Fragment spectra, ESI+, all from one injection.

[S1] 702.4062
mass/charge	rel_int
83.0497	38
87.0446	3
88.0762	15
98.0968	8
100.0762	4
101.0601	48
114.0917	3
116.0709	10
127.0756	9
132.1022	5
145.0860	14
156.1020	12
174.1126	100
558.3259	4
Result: Likely Turimycin, COC1C(O)CC(=O)OC(C)CC=CC=CC(O)C(C)CC(CC=O)C1OC1OC(C)C(OC2CC(C)(O)C(O)C(C)O2)C(N(C)C)C1O (C35H59NO13, [M+H]+). Likely class: Organooxygen compounds. It comes off at 267 s.
Chance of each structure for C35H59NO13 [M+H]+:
  Turimycin, COC1C(O)CC(=O)OC(C)CC=CC=CC(O)C(C)CC(CC=O)C1OC1OC(C)C(OC2CC(C)(O)C(O)C(C)O2)C(N(C)C)C1O (0.78)
  something else (0.22)
Fragment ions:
  174.1126 = C8H16NO3+
  156.1020 = C8H14NO2+
  145.0860 = C7H13O3+
  132.1022 = C6H14NO2+
  127.0756 = C7H11O2+
  116.0709 = C5H10NO2+
  101.0601 = C5H9O2+
  100.0762 = C5H10NO+
  98.0968 = C6H12N+
  88.0762 = C4H10NO+
  83.0497 = C5H7O+

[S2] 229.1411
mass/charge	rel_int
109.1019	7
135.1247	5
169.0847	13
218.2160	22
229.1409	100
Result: The ion is C10H22NaO4+. Another ion of the same compound would help confirm this. It comes off at 267 s.

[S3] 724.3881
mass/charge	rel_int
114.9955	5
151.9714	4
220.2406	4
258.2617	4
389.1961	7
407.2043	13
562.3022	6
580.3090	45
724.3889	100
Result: Tentatively Turimycin, COC1C(O)CC(=O)OC(C)CC=CC=CC(O)C(C)CC(CC=O)C1OC1OC(C)C(OC2CC(C)(O)C(O)C(C)O2)C(N(C)C)C1O (C35H59NO13, [M+Na]+). Likely class: Organooxygen compounds. It comes off at 268 s.
Chance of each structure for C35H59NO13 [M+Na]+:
  Turimycin, COC1C(O)CC(=O)OC(C)CC=CC=CC(O)C(C)CC(CC=O)C1OC1OC(C)C(OC2CC(C)(O)C(O)C(C)O2)C(N(C)C)C1O (0.60)
  something else (0.40)
Fragment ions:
  724.3889 = C35H59NNaO13+ precursor
  580.3090 = C28H47NNaO10+ (loss of C7H12O3)
  407.2043 = C20H32NaO7+
  389.1961 = C22H29O6+

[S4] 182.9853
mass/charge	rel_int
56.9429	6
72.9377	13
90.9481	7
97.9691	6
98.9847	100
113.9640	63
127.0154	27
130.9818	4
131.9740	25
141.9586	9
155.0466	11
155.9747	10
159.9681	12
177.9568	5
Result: Likely inorganic or metal-containing ion. It comes off at 269 s.

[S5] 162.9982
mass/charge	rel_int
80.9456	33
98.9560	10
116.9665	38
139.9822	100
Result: Likely inorganic or metal-containing ion. It comes off at 270 s.

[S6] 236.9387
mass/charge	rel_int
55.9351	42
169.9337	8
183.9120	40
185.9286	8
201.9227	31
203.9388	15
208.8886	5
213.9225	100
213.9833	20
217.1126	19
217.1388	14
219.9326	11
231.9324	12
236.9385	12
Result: Likely inorganic or metal-containing ion. It comes off at 271 s.

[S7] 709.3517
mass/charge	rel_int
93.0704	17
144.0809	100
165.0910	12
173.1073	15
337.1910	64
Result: By mass alone: 173.1073 C11H13N2+, 144.0809 C10H10N+, 93.0704 C7H9+. Formula: undetermined. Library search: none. It comes off at 274 s.

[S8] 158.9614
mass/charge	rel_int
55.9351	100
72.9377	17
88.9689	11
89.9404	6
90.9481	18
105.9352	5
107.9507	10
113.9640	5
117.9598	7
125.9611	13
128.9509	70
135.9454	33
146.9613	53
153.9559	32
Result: Likely inorganic or metal-containing ion. It comes off at 274 s.

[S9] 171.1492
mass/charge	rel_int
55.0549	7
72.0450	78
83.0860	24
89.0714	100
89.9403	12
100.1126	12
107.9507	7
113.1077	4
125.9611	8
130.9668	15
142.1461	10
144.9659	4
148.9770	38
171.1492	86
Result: C9H19N2O+; most likely C9H18N2O as [M+H]+. No structure assigned. It comes off at 276 s.
Chance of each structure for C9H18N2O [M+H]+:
  3-Cyclohexyl-1,1-dimethylurea, CN(C)C(=O)NC1CCCCC1 (0.49)
  something else (0.51)
Fragment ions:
  171.1492 = C9H19N2O+ precursor
  113.1077 = C6H13N2+ (loss of C3H6O)
  100.1126 = C6H14N+ (loss of C3H5NO)
  89.0714 = C3H9N2O+ (loss of C6H10)
  83.0860 = C6H11+ (loss of C3H8N2O)
  72.0450 = C3H6NO+ (loss of C6H13N)
  55.0549 = C4H7+ (loss of C5H12N2O)

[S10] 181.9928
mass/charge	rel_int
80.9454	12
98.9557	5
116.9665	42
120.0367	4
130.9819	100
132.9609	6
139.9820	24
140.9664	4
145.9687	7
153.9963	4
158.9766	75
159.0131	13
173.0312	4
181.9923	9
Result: Likely inorganic or metal-containing ion. It comes off at 277 s.

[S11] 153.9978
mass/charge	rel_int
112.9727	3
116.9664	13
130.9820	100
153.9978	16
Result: Likely inorganic or metal-containing ion. It comes off at 277 s.

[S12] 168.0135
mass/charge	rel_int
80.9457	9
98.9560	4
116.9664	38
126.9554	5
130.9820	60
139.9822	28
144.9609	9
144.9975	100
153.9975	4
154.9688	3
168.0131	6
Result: Likely inorganic or metal-containing ion. It comes off at 279 s.

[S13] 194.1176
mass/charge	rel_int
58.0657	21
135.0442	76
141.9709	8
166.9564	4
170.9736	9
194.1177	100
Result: Tentatively (4-carboxyphenyl)methyl-trimethylazanium, C[N+](C)(C)Cc1ccc(C(=O)O)cc1 (C11H16NO2, [M]+). It comes off at 279 s.
Chance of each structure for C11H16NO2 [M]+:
  (4-carboxyphenyl)methyl-trimethylazanium, C[N+](C)(C)Cc1ccc(C(=O)O)cc1 (0.56)
  (3-carboxyphenyl)methyl-trimethylazanium, C[N+](C)(C)Cc1cccc(C(=O)O)c1 (0.06)
  something else (0.38)
Fragment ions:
  194.1177 = C11H16NO2+ precursor
  135.0442 = C8H7O2+ (loss of C3H9N)
  58.0657 = C3H8N+ (loss of C8H8O2)

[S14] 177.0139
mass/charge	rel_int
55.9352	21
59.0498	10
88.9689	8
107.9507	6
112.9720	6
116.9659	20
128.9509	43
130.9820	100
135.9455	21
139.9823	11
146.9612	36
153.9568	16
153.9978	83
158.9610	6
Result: Likely inorganic or metal-containing ion. It comes off at 279 s.

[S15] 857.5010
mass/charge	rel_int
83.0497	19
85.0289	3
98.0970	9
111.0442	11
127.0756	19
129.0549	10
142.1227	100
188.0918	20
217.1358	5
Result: Best ion formula, uncertain: C43H73N2O15+. Likely class: Organooxygen compounds. It comes off at 281 s.
Fragment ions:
  188.0918 = C8H14NO4+
  142.1227 = C8H16NO+
  129.0549 = C6H9O3+
  127.0756 = C7H11O2+
  111.0442 = C6H7O2+
  98.0970 = C6H12N+
  83.0497 = C5H7O+

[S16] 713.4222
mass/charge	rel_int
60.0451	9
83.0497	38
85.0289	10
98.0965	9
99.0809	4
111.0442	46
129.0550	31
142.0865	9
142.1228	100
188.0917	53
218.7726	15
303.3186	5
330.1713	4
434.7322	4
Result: C36H61N2O12+; most likely C36H60N2O12 as [M+H]+. No structure assigned. It comes off at 282 s.
Chance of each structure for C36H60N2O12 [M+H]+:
  COC1C(O)CC(=O)OC(C)CC=CC=CC(OC2CCC(N(C)C)C(C)O2)C(C)CC(CC=O)C1OC1OC(C)C(O)C(NC(C)=O)C1O (in silico) (0.20)
  something else (0.80)
Fragment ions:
  330.1713 = C19H24NO4+
  188.0917 = C8H14NO4+
  142.1228 = C8H16NO+
  142.0865 = C7H12NO2+
  129.0550 = C6H9O3+
  111.0442 = C6H7O2+
  98.0965 = C6H12N+
  85.0289 = C4H5O2+
  83.0497 = C5H7O+
  60.0451 = C2H6NO+

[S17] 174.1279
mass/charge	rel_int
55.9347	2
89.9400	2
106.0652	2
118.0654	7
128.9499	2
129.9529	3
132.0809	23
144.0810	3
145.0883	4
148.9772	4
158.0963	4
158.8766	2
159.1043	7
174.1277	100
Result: Likely 2,2,4-Trimethyl-1,2-dihydroquinoline, CC1=CC(C)(C)Nc2ccccc21 (C12H15N, [M+H]+). Likely class: Quinolines and derivatives. It comes off at 284 s.
Chance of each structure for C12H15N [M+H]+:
  2,2,4-Trimethyl-1,2-dihydroquinoline, CC1=CC(C)(C)Nc2ccccc21 (0.87)
  something else (0.13)
Fragment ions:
  174.1277 = C12H16N+ precursor
  159.1043 = C11H13N+•
  158.0963 = C11H12N+ (loss of CH4)
  145.0883 = C10H11N+•
  144.0810 = C10H10N+ (loss of C2H6)
  132.0809 = C9H10N+ (loss of C3H6)
  118.0654 = C8H8N+ (loss of C4H8)
  106.0652 = C7H8N+ (loss of C5H8)

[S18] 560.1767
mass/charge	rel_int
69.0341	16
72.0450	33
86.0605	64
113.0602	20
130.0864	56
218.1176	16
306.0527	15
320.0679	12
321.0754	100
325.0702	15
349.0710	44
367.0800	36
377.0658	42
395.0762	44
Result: [M+H]+ of C27H29NO12; a weak lead is COc1cccc2c1C(=O)c1c(O)c3c(c(O)c1C2=O)CC(O)(C(=O)C(O)O)CC3OC1CC(N)C(O)C(C)O1 or something close to it. Likely class: Anthracyclines. It comes off at 285 s.
Chance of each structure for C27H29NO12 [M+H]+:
  COc1cccc2c1C(=O)c1c(O)c3c(c(O)c1C2=O)CC(O)(C(=O)C(O)O)CC3OC1CC(N)C(O)C(C)O1 (0.23)
  COc1cccc2c1C(=O)c1c(O)c3c(c(O)c1C2=O)CC(O)(C(=O)CO)CC3(O)OC1CC(N)C(O)C(C)O1 (0.04)
  something else (0.73)
Fragment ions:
  395.0762 = C21H15O8+ (loss of C6H15NO4)
  349.0710 = C20H13O6+
  325.0702 = C18H13O6+
  321.0754 = C19H13O5+
  320.0679 = C19H12O5+•
  306.0527 = C18H10O5+•
  218.1176 = C13H16NO2+
  130.0864 = C6H12NO2+
  113.0602 = C6H9O2+
  86.0605 = C4H8NO+
  72.0450 = C3H6NO+
  69.0341 = C4H5O+

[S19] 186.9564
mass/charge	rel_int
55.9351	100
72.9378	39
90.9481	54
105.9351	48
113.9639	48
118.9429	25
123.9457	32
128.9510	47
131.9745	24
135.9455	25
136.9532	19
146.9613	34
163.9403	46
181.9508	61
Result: Likely inorganic or metal-containing ion. It comes off at 286 s.

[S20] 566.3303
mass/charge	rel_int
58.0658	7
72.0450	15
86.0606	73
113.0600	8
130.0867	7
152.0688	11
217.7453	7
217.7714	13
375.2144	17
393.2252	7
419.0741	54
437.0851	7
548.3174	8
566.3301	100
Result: C28H49NNaO9+; most likely C28H49NO9 as [M+Na]+. No structure assigned. It comes off at 288 s.
Fragment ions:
  566.3301 = C28H49NNaO9+ precursor
  393.2252 = C20H34NaO6+ (loss of C8H15NO3)
  375.2144 = C20H32NaO5+ (loss of C8H17NO4)
  152.0688 = C6H11NNaO2+
  130.0867 = C6H12NO2+
  113.0600 = C6H9O2+
  86.0606 = C4H8NO+
  72.0450 = C3H6NO+
  58.0658 = C3H8N+

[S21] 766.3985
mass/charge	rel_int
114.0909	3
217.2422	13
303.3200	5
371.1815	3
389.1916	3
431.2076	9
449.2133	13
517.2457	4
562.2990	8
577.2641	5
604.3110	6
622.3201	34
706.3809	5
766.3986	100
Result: [M+Na]+ of C37H61NO14; a weak lead is COC1C(OC(C)=O)CC(=O)OC(C)CC=CC=CC(O)C(C)CC(CC=O)C1OC1OC(C)C(OC2CC(C)(O)C(O)C(C)O2)C(N(C)C)C1O or something close to it. Likely class: Organooxygen compounds. It comes off at 290 s.
Chance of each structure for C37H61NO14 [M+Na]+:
  COC1C(OC(C)=O)CC(=O)OC(C)CC=CC=CC(O)C(C)CC(CC=O)C1OC1OC(C)C(OC2CC(C)(O)C(O)C(C)O2)C(N(C)C)C1O (0.10)
  something else (0.90)
Fragment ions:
  766.3986 = C37H61NNaO14+ precursor
  706.3809 = C37H56NO12+ (loss of H5NaO2)
  622.3201 = C30H49NNaO11+ (loss of C7H12O3)
  604.3110 = C30H47NNaO10+ (loss of C7H14O4)
  577.2641 = C28H42NaO11+ (loss of C9H19NO3)
  562.2990 = C28H45NNaO9+
  431.2076 = C24H31O7+
  389.1916 = C29H25O+
  114.0909 = C6H12NO+

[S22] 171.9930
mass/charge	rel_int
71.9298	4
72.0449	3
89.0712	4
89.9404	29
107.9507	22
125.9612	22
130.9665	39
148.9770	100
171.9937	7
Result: Likely inorganic or metal-containing ion. It comes off at 291 s.

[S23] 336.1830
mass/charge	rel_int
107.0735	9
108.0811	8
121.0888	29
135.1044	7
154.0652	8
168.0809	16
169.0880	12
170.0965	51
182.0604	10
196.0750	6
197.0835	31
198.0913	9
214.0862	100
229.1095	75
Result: By mass alone: 170.0965 C12H12N+, 108.0811 C7H10N+. Formula: undetermined. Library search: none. It comes off at 292 s.

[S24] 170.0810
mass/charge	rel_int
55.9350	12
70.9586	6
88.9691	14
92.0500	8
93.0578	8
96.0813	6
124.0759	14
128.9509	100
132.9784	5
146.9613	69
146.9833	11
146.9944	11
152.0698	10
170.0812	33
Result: The ion is C8H12NO3+. This scan alone may not settle the call. Much of the strong signal is not assigned to this ion. It comes off at 293 s.

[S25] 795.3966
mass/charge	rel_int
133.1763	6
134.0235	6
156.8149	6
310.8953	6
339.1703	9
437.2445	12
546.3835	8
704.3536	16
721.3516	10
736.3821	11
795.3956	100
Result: Best ion formula, uncertain: C45H55N4O9+. It comes off at 294 s.
Chance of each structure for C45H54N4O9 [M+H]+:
  CCC12C=CCN3CCC4(c5cc(C6(C(=O)OC)CC7CC(C)CN(CCc8c6[nH]c6ccccc86)C7)c(OC)cc5N(C=O)C4C(O)(C(=O)OC)C1OC(C)=O)C32 (0.11)
  CCC1=CC2CC(C(=O)OC)(c3cc4c(cc3OC)N(C)C3C(O)(C(=O)OC)C(OC(C)=O)C5(CC)C=CCN6CCC43C65)c3[nH]c4ccccc4c3C[N+]([O-])(C1)C2 (0.06)
  CCC1=CCN2CCC34c5cc(C6(C(=O)OC)CC7CC(C(C)=O)CN(Cc8c6[nH]c6ccccc86)C7)c(OC)cc5N(C)C3C(O)(C(=O)OC)C(OC(C)=O)C1C24 (0.04)
  something else (0.79)
Fragment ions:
  795.3956 = C45H55N4O9+ precursor
  736.3821 = C43H52N4O7+•
  721.3516 = C43H49N2O8+ (loss of C2H6N2O)
  704.3536 = C39H50N3O9+ (loss of C6H5N)
  546.3835 = C38H48N3+
  437.2445 = C26H33N2O4+
  339.1703 = C20H23N2O3+
  134.0235 = C7H4NO2+

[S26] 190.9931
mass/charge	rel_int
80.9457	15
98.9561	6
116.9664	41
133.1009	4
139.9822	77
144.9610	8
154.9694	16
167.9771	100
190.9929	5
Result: Likely inorganic or metal-containing ion. It comes off at 295 s.

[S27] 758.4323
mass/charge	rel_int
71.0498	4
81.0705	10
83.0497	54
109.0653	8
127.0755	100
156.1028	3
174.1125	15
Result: [M+H]+ of C38H63NO14; a weak lead is CCC(=O)OC1C=CC=CCC(C)OC(=O)CC(O)C(OC)C(OC2OC(C)C(OC3CC(C)(O)C(O)C(C)O3)C(N(C)C)C2O)C(CC=O)CC1C or something close to it. It comes off at 295 s.
Chance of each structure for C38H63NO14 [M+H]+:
  Leucomycin A7, CCC(=O)OC1C(C)OC(OC2C(C)OC(OC3C(CC=O)CC(C)C(O)C=CC=CCC(C)OC(=O)CC(O)C3OC)C(O)C2N(C)C)CC1(C)O (0.16)
  CCC(=O)OC1C=CC=CCC(C)OC(=O)CC(O)C(OC)C(OC2OC(C)C(OC3CC(C)(O)C(O)C(C)O3)C(N(C)C)C2O)C(CC=O)CC1C (0.03)
  something else (0.81)
Fragment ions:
  174.1125 = C8H16NO3+
  127.0755 = C7H11O2+
  109.0653 = C7H9O+
  83.0497 = C5H7O+
  81.0705 = C6H9+

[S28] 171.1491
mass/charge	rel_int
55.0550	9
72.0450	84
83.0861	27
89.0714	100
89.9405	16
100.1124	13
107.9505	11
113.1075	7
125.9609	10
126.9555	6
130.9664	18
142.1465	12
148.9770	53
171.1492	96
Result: C9H19N2O+; most likely C9H18N2O as [M+H]+. No structure assigned. It comes off at 302 s.
Chance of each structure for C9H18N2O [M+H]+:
  3-Cyclohexyl-1,1-dimethylurea, CN(C)C(=O)NC1CCCCC1 (0.49)
  something else (0.51)
Fragment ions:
  171.1492 = C9H19N2O+ precursor
  113.1075 = C6H13N2+ (loss of C3H6O)
  100.1124 = C6H14N+ (loss of C3H5NO)
  89.0714 = C3H9N2O+ (loss of C6H10)
  83.0861 = C6H11+ (loss of C3H8N2O)
  72.0450 = C3H6NO+ (loss of C6H13N)
  55.0550 = C4H7+ (loss of C5H12N2O)

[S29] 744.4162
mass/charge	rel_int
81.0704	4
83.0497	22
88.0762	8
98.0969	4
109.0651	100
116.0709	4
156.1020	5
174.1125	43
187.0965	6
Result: Tentatively Leucomycin A9, COC1C(O)CC(=O)OC(C)CC=CC=CC(O)C(C)CC(CC=O)C1OC1OC(C)C(OC2CC(C)(O)C(OC(C)=O)C(C)O2)C(N(C)C)C1O (C37H61NO14, [M+H]+). Likely class: Organooxygen compounds. It comes off at 302 s.
Chance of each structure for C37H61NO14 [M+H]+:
  Leucomycin A9, COC1C(O)CC(=O)OC(C)CC=CC=CC(O)C(C)CC(CC=O)C1OC1OC(C)C(OC2CC(C)(O)C(OC(C)=O)C(C)O2)C(N(C)C)C1O (0.69)
  COC1C(OC(C)=O)CC(=O)OC(C)CC=CC=CC(O)C(C)CC(CC=O)C1OC1OC(C)C(OC2CC(C)(O)C(O)C(C)O2)C(N(C)C)C1O (0.04)
  something else (0.27)
Fragment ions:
  187.0965 = C9H15O4+
  174.1125 = C8H16NO3+
  156.1020 = C8H14NO2+
  116.0709 = C5H10NO2+
  109.0651 = C7H9O+
  98.0969 = C6H12N+
  88.0762 = C4H10NO+
  83.0497 = C5H7O+

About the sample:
Instrument: Q Exactive HF
Preparation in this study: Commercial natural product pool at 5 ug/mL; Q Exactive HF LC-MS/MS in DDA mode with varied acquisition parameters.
Material: commercial natural products pool
Method: DDA, dynamic exclusion on
Dose: 5 ug/mL
Project: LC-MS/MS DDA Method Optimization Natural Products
Tags: Natural compounds, Parameters, DDA
